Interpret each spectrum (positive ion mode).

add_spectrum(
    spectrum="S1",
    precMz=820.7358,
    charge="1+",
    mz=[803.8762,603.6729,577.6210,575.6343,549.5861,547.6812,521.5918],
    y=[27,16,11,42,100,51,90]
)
Best ion formula, uncertain: C51H98NO6+. Observed at 1631 s.

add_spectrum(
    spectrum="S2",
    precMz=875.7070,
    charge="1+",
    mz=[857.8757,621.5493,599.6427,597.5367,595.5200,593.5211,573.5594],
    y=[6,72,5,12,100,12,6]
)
Best ion formula, uncertain: C55H96NaO6+. Observed at 1612 s.

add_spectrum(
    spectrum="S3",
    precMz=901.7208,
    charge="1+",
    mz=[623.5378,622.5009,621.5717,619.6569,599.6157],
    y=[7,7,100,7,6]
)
Composition C57H98NaO6+; not identified further. This scan alone may not settle the call. Observed at 1615 s.

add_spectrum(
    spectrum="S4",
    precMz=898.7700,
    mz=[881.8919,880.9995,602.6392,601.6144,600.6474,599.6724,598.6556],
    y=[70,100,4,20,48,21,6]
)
Best ion formula, uncertain: C57H102NO6+. The selected precursor is its M+2 isotope peak. Observed at 1614 s.

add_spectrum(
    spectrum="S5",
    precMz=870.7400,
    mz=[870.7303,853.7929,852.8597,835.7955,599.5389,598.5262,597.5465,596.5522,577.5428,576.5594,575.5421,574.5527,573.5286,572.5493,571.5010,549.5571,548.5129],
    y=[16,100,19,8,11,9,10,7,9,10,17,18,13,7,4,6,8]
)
Best ion formula, uncertain: C55H98NO6+. The selected precursor is its M+2 isotope peak. Observed at 1595 s.

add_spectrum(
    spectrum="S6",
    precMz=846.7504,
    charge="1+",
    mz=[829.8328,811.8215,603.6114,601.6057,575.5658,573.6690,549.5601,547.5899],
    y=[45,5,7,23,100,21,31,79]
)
Best ion formula, uncertain: C53H100NO6+. This scan alone may not settle the call. Observed at 1633 s.

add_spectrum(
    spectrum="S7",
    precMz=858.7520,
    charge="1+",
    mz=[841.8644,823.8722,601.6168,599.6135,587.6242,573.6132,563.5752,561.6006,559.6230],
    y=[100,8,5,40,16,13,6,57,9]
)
Composition C54H100NO6+; not identified further. This scan alone may not settle the call. Observed at 1624 s.

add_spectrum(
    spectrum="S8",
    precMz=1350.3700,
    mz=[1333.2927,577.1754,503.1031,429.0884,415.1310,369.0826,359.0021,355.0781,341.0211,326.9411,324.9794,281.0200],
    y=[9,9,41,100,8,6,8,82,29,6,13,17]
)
Likely siloxane background ion. This scan alone may not settle the call. Estimated probability 0.93. Observed at 1588 s.

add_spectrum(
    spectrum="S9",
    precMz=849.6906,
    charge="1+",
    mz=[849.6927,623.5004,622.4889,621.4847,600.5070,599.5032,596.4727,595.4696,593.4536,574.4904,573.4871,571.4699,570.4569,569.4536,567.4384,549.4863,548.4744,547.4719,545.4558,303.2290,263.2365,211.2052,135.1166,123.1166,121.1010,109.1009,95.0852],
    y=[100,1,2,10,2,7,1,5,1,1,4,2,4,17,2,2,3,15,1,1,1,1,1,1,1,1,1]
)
Main product ions: 621.4847 C39H66NaO4+, 547.4719 C35H63O4+. Best ion formula, uncertain: C53H94NaO6+. Observed at 1610 s.

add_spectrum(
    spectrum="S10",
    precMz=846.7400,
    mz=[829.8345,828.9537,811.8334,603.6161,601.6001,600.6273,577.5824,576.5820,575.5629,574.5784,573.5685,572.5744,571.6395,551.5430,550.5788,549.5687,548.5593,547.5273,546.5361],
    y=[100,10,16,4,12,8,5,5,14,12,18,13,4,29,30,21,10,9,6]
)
Best ion formula, uncertain: C53H98NO6+. The selected precursor is its M+2 isotope peak. Observed at 1617 s.

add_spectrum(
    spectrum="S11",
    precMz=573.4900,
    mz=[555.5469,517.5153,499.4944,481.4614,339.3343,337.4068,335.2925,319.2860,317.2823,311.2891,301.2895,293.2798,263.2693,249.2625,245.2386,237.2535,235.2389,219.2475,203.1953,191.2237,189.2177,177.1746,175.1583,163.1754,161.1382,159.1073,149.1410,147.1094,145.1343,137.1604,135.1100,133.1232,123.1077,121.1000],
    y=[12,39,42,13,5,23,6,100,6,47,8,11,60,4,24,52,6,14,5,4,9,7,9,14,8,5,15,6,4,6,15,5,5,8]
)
Best ion formula, uncertain: C34H69O4S+. This scan alone may not settle the call. Observed at 1638 s.

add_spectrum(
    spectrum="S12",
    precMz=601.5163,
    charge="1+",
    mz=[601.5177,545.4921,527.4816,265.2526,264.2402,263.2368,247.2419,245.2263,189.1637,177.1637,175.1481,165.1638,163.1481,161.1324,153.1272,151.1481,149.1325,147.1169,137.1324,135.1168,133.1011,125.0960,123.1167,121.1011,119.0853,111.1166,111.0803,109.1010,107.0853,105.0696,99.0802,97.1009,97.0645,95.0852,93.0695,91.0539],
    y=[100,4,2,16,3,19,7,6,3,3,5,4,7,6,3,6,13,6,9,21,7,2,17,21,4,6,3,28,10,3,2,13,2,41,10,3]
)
Fragments: 109.1010 C8H13+, 95.0852 C7H11+. Likely formula C39H70O5 ([M+H-H2O]+, ion C39H69O4+). Estimated probability 0.85. Observed at 1639 s.

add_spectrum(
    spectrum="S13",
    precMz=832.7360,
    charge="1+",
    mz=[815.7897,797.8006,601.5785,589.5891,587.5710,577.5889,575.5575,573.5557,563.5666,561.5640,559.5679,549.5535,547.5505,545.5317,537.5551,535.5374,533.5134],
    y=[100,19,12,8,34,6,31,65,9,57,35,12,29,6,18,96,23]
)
Best ion formula, uncertain: C52H98NO6+. This scan alone may not settle the call. Observed at 1625 s.

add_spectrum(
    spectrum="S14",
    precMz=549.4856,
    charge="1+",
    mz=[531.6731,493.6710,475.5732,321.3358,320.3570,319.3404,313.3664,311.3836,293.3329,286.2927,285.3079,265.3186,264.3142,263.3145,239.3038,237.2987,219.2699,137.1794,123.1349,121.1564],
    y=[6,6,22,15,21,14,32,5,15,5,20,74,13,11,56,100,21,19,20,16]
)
Composition C35H65O4+; not identified further. This scan alone may not settle the call. Observed at 1636 s.

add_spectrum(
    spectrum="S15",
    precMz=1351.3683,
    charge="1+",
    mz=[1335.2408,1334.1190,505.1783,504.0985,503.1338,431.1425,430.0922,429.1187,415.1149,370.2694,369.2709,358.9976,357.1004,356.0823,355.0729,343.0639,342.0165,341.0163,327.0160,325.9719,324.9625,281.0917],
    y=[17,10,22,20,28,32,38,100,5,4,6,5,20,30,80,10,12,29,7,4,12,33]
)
Likely siloxane background ion. This scan alone may not settle the call. Estimated probability 0.93. Observed at 1597 s.

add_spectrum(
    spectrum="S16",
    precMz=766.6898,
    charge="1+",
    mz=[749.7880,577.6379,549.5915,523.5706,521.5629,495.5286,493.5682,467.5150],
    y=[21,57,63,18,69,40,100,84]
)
Best ion formula, uncertain: C47H92NO6+. This scan alone may not settle the call. Observed at 1599 s.

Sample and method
Acquired on: LTQ Velos ETD
Preparation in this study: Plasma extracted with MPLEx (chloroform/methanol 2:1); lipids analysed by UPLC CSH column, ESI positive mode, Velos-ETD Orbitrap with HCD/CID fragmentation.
Run type: pooled QC
Method: LC-MS/MS lipidomics, positive mode
Study: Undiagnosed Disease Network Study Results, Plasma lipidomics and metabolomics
